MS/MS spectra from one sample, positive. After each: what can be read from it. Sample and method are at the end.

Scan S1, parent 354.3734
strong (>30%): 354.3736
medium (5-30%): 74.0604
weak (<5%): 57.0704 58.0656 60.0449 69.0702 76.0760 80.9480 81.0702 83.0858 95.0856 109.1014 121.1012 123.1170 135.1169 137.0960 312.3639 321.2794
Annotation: Likely formula C23H47NO ([M+H]+, ion C23H48NO+). This scan alone may not settle the call. Elutes at 335 s.
Annotated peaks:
- 57.0704 C4H9+
- 58.0656 C3H8N+
- 60.0449 C2H6NO+
- 69.0702 C5H9+
- 74.0604 C3H8NO+
- 76.0760 C3H10NO+
- 81.0702 C6H9+
- 83.0858 C6H11+
- 95.0856 C7H11+
- 109.1014 C8H13+
- 121.1012 C9H13+
- 123.1170 C9H15+
- 135.1169 C10H15+
- 312.3639 C21H46N+
- 354.3736 C23H48NO+ (precursor)

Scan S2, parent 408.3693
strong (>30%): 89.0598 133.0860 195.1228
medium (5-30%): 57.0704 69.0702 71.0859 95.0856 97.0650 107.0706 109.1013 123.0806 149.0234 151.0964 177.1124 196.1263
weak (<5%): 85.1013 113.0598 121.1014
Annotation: Tentatively 2-[2-[2-(2-tetradecoxyethoxy)ethoxy]ethoxy]ethanol, CCCCCCCCCCCCCCOCCOCCOCCOCCO or a related isomer (C22H46O5, [M+NH4]+). Likely class: Organooxygen compounds. Elutes at 355 s.
Ranked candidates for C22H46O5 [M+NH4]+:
- 2-[2-[2-(2-tetradecoxyethoxy)ethoxy]ethoxy]ethanol, CCCCCCCCCCCCCCOCCOCCOCCOCCO, p=0.60
- not listed, p=0.40
Annotated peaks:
- 57.0704 C4H9+
- 69.0702 C5H9+
- 71.0859 C5H11+
- 85.1013 C6H13+
- 95.0856 C7H11+
- 97.0650 C6H9O+
- 107.0706 C4H11O3+
- 109.1013 C8H13+
- 113.0598 C6H9O2+
- 121.1014 C9H13+
- 123.0806 C8H11O+
- 151.0964 C6H15O4+
- 195.1228 C8H19O5+

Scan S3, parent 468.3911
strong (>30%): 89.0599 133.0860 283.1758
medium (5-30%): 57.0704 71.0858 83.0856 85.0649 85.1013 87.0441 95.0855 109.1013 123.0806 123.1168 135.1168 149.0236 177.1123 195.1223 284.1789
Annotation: Likely formula C24H50O7 ([M+NH4]+, ion C24H54NO7+). Likely class: Organooxygen compounds. Elutes at 333 s.
Ranked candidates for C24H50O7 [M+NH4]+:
- Hexaethylene glycol monododecyl ether, CCCCCCCCCCCCOCCOCCOCCOCCOCCOCCO, p=0.38
- CCCCCCCCCCC(C)OCCOCCOCCOCCOCCOCCO (in silico), p=0.05
- not listed, p=0.57
Annotated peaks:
- 57.0704 C4H9+
- 71.0858 C5H11+
- 83.0856 C6H11+
- 85.0649 C5H9O+
- 85.1013 C6H13+
- 87.0441 C4H7O2+
- 95.0855 C7H11+
- 109.1013 C8H13+
- 123.0806 C8H11O+
- 123.1168 C9H15+
- 135.1168 C10H15+
- 195.1223 C8H19O5+
- 283.1758 C12H27O7+

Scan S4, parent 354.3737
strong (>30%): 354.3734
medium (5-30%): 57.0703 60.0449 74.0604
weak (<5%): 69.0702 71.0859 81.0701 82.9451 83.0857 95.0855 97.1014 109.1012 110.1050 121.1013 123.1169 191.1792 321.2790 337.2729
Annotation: Likely formula C23H47NO ([M+H]+, ion C23H48NO+). Elutes at 346 s.
Annotated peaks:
- 57.0703 C4H9+
- 60.0449 C2H6NO+
- 69.0702 C5H9+
- 71.0859 C5H11+
- 74.0604 C3H8NO+
- 81.0701 C6H9+
- 83.0857 C6H11+
- 95.0855 C7H11+
- 97.1014 C7H13+
- 109.1012 C8H13+
- 121.1013 C9H13+
- 123.1169 C9H15+
- 191.1792 C14H23+
- 354.3734 C23H48NO+ (precursor)

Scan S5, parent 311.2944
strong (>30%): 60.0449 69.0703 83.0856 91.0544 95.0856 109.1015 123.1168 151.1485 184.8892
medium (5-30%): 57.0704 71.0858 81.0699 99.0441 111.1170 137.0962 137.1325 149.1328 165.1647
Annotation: Best ion formula, uncertain: C20H39O2+. Elutes at 357 s.
Annotated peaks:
- 57.0704 C4H9+
- 69.0703 C5H9+
- 71.0858 C5H11+
- 81.0699 C6H9+
- 83.0856 C6H11+
- 91.0544 C7H7+
- 95.0856 C7H11+
- 99.0441 C5H7O2+
- 109.1015 C8H13+
- 111.1170 C8H15+
- 123.1168 C9H15+
- 137.0962 C9H13O+
- 137.1325 C10H17+
- 149.1328 C11H17+
- 151.1485 C11H19+
- 165.1647 C12H21+

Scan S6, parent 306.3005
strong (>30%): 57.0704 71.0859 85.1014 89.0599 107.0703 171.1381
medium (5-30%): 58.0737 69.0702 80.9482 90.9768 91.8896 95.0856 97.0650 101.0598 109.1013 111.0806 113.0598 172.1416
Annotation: Likely formula C17H36O3 ([M+NH4]+, ion C17H40NO3+). Likely class: Organooxygen compounds. Elutes at 354 s.
Ranked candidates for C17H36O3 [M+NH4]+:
- 2-[2-(11-methyldodecoxy)ethoxy]ethanol, CC(C)CCCCCCCCCCOCCOCCO, p=0.07
- 2-(2-tridecoxyethoxy)ethanol, CCCCCCCCCCCCCOCCOCCO, p=0.06
- not listed, p=0.87
Annotated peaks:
- 57.0704 C4H9+
- 69.0702 C5H9+
- 71.0859 C5H11+
- 85.1014 C6H13+
- 95.0856 C7H11+
- 97.0650 C6H9O+
- 101.0598 C5H9O2+
- 107.0703 C4H11O3+
- 109.1013 C8H13+
- 111.0806 C7H11O+

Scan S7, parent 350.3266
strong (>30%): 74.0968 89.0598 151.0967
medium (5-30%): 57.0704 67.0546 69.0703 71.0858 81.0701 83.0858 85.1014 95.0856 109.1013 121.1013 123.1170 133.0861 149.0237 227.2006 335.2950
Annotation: Best ion formula, uncertain: C19H44NO4+. Elutes at 338 s.
Annotated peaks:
- 57.0704 C4H9+
- 67.0546 C5H7+
- 69.0703 C5H9+
- 71.0858 C5H11+
- 81.0701 C6H9+
- 83.0858 C6H11+
- 85.1014 C6H13+
- 95.0856 C7H11+
- 109.1013 C8H13+
- 121.1013 C9H13+
- 123.1170 C9H15+
- 151.0967 C6H15O4+

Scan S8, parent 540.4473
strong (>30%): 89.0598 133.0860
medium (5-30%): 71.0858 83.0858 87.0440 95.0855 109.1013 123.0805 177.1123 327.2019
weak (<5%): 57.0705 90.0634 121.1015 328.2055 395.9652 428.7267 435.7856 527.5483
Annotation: Tentatively CCCCCCCCCCCCCCOCCOCCOCCOCCOCCOCCOCCO or a related isomer (C28H58O8, [M+NH4]+). Likely class: Organooxygen compounds. Elutes at 356 s.
Ranked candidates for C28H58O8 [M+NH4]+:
- CCCCCCCCCCCCCCOCCOCCOCCOCCOCCOCCOCCO, p=0.57
- not listed, p=0.43
Annotated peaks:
- 57.0705 C4H9+
- 71.0858 C5H11+
- 83.0858 C6H11+
- 87.0440 C4H7O2+
- 95.0855 C7H11+
- 109.1013 C8H13+
- 121.1015 C9H13+
- 123.0805 C8H11O+
- 327.2019 C14H31O8+

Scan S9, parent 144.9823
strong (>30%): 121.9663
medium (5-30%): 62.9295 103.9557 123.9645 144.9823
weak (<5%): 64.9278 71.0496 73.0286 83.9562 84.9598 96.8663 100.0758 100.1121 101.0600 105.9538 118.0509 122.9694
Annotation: Likely inorganic or metal-containing ion. Elutes at 352 s.

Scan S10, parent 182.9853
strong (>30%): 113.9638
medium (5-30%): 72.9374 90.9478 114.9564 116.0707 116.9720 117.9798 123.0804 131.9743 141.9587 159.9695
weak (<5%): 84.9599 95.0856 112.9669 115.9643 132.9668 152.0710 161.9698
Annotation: Likely inorganic or metal-containing ion. Elutes at 349 s.

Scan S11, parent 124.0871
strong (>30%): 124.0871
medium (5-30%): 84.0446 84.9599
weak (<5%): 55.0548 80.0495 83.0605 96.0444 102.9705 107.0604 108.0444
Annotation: Best ion formula, uncertain: C6H10N3+. The call may need more than this one scan. Elutes at 357 s.

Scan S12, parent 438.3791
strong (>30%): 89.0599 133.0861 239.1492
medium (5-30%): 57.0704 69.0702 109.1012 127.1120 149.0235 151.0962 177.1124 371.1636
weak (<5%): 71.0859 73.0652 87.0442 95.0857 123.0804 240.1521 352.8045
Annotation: Likely formula C23H48O6 ([M+NH4]+, ion C23H52NO6+). Likely class: Organooxygen compounds. Elutes at 332 s.
Ranked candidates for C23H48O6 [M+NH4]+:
- 2-[2-[2-[2-(2-tridecoxyethoxy)ethoxy]ethoxy]ethoxy]ethanol, CCCCCCCCCCCCCOCCOCCOCCOCCOCCO, p=0.13
- CCCCCCCCCCCC(C)OCCOCCOCCOCCOCCO (in silico), p=0.08
- CCCCCCCC(CCCCC)OCCOCCOCCOCCOCCO, p=0.03
- not listed, p=0.76
Annotated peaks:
- 57.0704 C4H9+
- 69.0702 C5H9+
- 71.0859 C5H11+
- 95.0857 C7H11+
- 109.1012 C8H13+
- 127.1120 C8H15O+
- 151.0962 C6H15O4+
- 239.1492 C10H23O6+

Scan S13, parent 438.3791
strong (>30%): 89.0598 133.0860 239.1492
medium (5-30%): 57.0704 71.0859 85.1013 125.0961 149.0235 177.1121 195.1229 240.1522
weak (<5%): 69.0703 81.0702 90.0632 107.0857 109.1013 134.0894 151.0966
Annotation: Likely formula C23H48O6 ([M+NH4]+, ion C23H52NO6+). Likely class: Organooxygen compounds. Elutes at 353 s.
Ranked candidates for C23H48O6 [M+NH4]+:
- 2-[2-[2-[2-(2-tridecoxyethoxy)ethoxy]ethoxy]ethoxy]ethanol, CCCCCCCCCCCCCOCCOCCOCCOCCOCCO, p=0.13
- CCCCCCCCCCCC(C)OCCOCCOCCOCCOCCO (in silico), p=0.08
- CCCCCCCC(CCCCC)OCCOCCOCCOCCOCCO, p=0.03
- not listed, p=0.76
Annotated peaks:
- 57.0704 C4H9+
- 71.0859 C5H11+
- 85.1013 C6H13+
- 125.0961 C8H13O+
- 151.0966 C6H15O4+
- 195.1229 C8H19O5+
- 239.1492 C10H23O6+

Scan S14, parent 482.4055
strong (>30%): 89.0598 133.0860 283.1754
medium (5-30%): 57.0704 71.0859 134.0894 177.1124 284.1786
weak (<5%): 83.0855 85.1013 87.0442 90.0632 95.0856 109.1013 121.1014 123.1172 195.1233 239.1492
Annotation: Likely formula C25H52O7 ([M+NH4]+, ion C25H56NO7+). Likely class: Organooxygen compounds. Elutes at 350 s.
Ranked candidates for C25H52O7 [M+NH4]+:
- CCCCCCCCCCCCCOCCOCCOCCOCCOCCOCCO, p=0.28
- CCCCCCCCCCCC(C)OCCOCCOCCOCCOCCOCCO (in silico), p=0.06
- not listed, p=0.66
Annotated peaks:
- 57.0704 C4H9+
- 71.0859 C5H11+
- 283.1754 C12H27O7+

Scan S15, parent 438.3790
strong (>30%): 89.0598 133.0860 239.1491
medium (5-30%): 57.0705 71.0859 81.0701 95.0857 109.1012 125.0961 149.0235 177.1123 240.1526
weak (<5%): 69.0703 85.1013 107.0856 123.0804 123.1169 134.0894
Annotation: Likely formula C23H48O6 ([M+NH4]+, ion C23H52NO6+). Likely class: Organooxygen compounds. Elutes at 342 s.
Ranked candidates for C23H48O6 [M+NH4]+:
- 2-[2-[2-[2-(2-tridecoxyethoxy)ethoxy]ethoxy]ethoxy]ethanol, CCCCCCCCCCCCCOCCOCCOCCOCCOCCO, p=0.13
- CCCCCCCCCCCC(C)OCCOCCOCCOCCOCCO (in silico), p=0.08
- CCCCCCCC(CCCCC)OCCOCCOCCOCCOCCO, p=0.03
- not listed, p=0.76
Annotated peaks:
- 57.0705 C4H9+
- 69.0703 C5H9+
- 71.0859 C5H11+
- 81.0701 C6H9+
- 85.1013 C6H13+
- 95.0857 C7H11+
- 107.0856 C8H11+
- 109.1012 C8H13+
- 125.0961 C8H13O+
- 239.1491 C10H23O6+

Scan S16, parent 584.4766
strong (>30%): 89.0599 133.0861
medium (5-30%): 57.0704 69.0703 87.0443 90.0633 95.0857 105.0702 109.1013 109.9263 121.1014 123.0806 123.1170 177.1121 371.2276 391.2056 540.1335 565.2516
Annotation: Small ions: 133.0861 C6H13O3+, 123.1170 C9H15+, 123.0806 C8H11O+, 121.1014 C9H13+, 109.1013 C8H13+, 105.0702 C8H9+, 95.0857 C7H11+, 89.0599 C4H9O2+, 87.0443 C4H7O2+, 69.0703 C5H9+, 57.0704 C4H9+. Elutes at 363 s.

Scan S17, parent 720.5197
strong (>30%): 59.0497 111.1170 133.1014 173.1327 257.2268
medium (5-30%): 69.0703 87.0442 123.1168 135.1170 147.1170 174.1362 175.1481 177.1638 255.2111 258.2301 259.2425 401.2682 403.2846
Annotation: Small ions: 173.1327 C13H17+, 147.1170 C11H15+, 135.1170 C10H15+, 133.1014 C10H13+, 123.1168 C9H15+, 111.1170 C8H15+, 87.0442 C4H7O2+, 69.0703 C5H9+, 59.0497 C3H7O+. Formula candidates: C45H70NO6+ (score 0.48, explains 91%). Elutes at 363 s.

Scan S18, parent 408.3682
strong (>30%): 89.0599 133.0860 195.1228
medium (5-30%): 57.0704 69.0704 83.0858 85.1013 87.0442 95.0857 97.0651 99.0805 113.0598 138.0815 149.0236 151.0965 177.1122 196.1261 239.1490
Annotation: Tentatively 2-[2-[2-(2-tetradecoxyethoxy)ethoxy]ethoxy]ethanol, CCCCCCCCCCCCCCOCCOCCOCCOCCO or a related isomer (C22H46O5, [M+NH4]+). Likely class: Organooxygen compounds. Elutes at 344 s.
Ranked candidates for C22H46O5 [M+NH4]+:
- 2-[2-[2-(2-tetradecoxyethoxy)ethoxy]ethoxy]ethanol, CCCCCCCCCCCCCCOCCOCCOCCOCCO, p=0.59
- not listed, p=0.41
Annotated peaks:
- 57.0704 C4H9+
- 69.0704 C5H9+
- 83.0858 C6H11+
- 85.1013 C6H13+
- 87.0442 C4H7O2+
- 95.0857 C7H11+
- 97.0651 C6H9O+
- 99.0805 C6H11O+
- 113.0598 C6H9O2+
- 151.0965 C6H15O4+
- 195.1228 C8H19O5+

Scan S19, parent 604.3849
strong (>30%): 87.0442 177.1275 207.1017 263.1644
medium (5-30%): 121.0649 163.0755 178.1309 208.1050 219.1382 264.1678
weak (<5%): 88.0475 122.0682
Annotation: Likely Cc1cc(CCC(=O)OCCOCCOCCOC(=O)CCc2cc(C)c(O)c(C(C)(C)C)c2)cc(C(C)(C)C)c1O (C34H50O8, [M+NH4]+). Likely class: Benzene and substituted derivatives. Elutes at 350 s.
Ranked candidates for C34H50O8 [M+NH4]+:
- Cc1cc(CCC(=O)OCCOCCOCCOC(=O)CCc2cc(C)c(O)c(C(C)(C)C)c2)cc(C(C)(C)C)c1O, p=0.85
- not listed, p=0.15
Annotated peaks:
- 87.0442 C4H7O2+
- 121.0649 C8H9O+
- 163.0755 C10H11O2+
- 177.1275 C12H17O+
- 207.1017 C12H15O3+
- 219.1382 C14H19O2+
- 263.1644 C16H23O3+

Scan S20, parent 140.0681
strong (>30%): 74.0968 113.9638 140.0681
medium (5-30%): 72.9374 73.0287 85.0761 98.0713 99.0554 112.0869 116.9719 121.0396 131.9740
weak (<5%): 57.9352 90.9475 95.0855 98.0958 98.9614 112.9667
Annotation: Small ions: 99.0554 C4H7N2O+, 98.0713 C4H8N3+, 73.0287 C3H5O2+. Elutes at 345 s.

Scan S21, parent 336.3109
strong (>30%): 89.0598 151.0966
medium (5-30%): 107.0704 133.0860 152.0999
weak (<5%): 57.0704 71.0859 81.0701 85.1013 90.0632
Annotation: Likely Triethylene Glycol Monododecyl Ether, CCCCCCCCCCCCOCCOCCOCCO or a close isomer (C18H38O4, [M+NH4]+). Likely class: Organooxygen compounds. Elutes at 346 s.
Ranked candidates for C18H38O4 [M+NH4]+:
- Triethylene Glycol Monododecyl Ether, CCCCCCCCCCCCOCCOCCOCCO, p=0.78
- 2-[2-(2-dodecan-2-yloxyethoxy)ethoxy]ethanol, CCCCCCCCCCC(C)OCCOCCOCCO, p=0.05
- 2-[2-(2-dodecan-3-yloxyethoxy)ethoxy]ethanol, CCCCCCCCCC(CC)OCCOCCOCCO, p=0.04
- not listed, p=0.13
Annotated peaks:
- 107.0704 C4H11O3+
- 151.0966 C6H15O4+

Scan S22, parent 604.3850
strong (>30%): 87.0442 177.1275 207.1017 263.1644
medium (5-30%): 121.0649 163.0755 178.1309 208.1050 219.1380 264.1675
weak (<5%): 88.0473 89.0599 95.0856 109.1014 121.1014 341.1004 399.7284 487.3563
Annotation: Likely Cc1cc(CCC(=O)OCCOCCOCCOC(=O)CCc2cc(C)c(O)c(C(C)(C)C)c2)cc(C(C)(C)C)c1O (C34H50O8, [M+NH4]+). Likely class: Benzene and substituted derivatives. Elutes at 360 s.
Ranked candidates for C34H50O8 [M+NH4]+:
- Cc1cc(CCC(=O)OCCOCCOCCOC(=O)CCc2cc(C)c(O)c(C(C)(C)C)c2)cc(C(C)(C)C)c1O, p=0.85
- not listed, p=0.15
Annotated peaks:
- 87.0442 C4H7O2+
- 121.0649 C8H9O+
- 163.0755 C10H11O2+
- 177.1275 C12H17O+
- 207.1017 C12H15O3+
- 219.1380 C14H19O2+
- 263.1644 C16H23O3+

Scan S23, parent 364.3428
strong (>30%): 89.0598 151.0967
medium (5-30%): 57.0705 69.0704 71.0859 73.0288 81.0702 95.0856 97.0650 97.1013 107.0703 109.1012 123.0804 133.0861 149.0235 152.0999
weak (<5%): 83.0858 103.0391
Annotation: Likely formula C20H42O4 ([M+NH4]+, ion C20H46NO4+). Elutes at 362 s.
Ranked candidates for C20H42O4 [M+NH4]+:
- 2-[2-(2-tetradecoxyethoxy)ethoxy]ethanol, CCCCCCCCCCCCCCOCCOCCOCCO, p=0.51
- 2-[2-(2-tetradecan-2-yloxyethoxy)ethoxy]ethanol, CCCCCCCCCCCCC(C)OCCOCCOCCO, p=0.05
- not listed, p=0.44
Annotated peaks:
- 57.0705 C4H9+
- 69.0704 C5H9+
- 71.0859 C5H11+
- 73.0288 C3H5O2+
- 81.0702 C6H9+
- 83.0858 C6H11+
- 95.0856 C7H11+
- 97.0650 C6H9O+
- 97.1013 C7H13+
- 103.0391 C4H7O3+
- 107.0703 C4H11O3+
- 109.1012 C8H13+
- 123.0804 C8H11O+
- 151.0967 C6H15O4+

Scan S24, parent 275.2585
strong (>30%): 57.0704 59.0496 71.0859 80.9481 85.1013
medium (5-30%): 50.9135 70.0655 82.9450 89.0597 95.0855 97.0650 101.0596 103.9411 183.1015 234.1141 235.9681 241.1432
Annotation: Small ions: 89.0597 C4H9O2+, 85.1013 C6H13+, 71.0859 C5H11+, 70.0655 C4H8N+, 59.0496 C3H7O+, 57.0704 C4H9+. Elutes at 359 s.

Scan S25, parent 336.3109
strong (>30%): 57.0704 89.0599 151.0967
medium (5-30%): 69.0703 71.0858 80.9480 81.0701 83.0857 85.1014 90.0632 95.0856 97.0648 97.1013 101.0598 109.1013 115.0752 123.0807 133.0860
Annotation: Likely Triethylene Glycol Monododecyl Ether, CCCCCCCCCCCCOCCOCCOCCO or a close isomer (C18H38O4, [M+NH4]+). Likely class: Organooxygen compounds. Elutes at 334 s.
Ranked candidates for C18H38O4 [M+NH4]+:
- Triethylene Glycol Monododecyl Ether, CCCCCCCCCCCCOCCOCCOCCO, p=0.76
- 2-[2-[2-(10-methylundecoxy)ethoxy]ethoxy]ethanol, CC(C)CCCCCCCCCOCCOCCOCCO, p=0.03
- not listed, p=0.21
Annotated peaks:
- 57.0704 C4H9+
- 69.0703 C5H9+
- 71.0858 C5H11+
- 81.0701 C6H9+
- 83.0857 C6H11+
- 85.1014 C6H13+
- 95.0856 C7H11+
- 97.0648 C6H9O+
- 97.1013 C7H13+
- 101.0598 C5H9O2+
- 109.1013 C8H13+
- 115.0752 C6H11O2+
- 123.0807 C8H11O+
- 151.0967 C6H15O4+

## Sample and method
Acquired on: Q Exactive
Sample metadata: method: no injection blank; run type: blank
Tags: Human milk, Breastmilk
MassIVE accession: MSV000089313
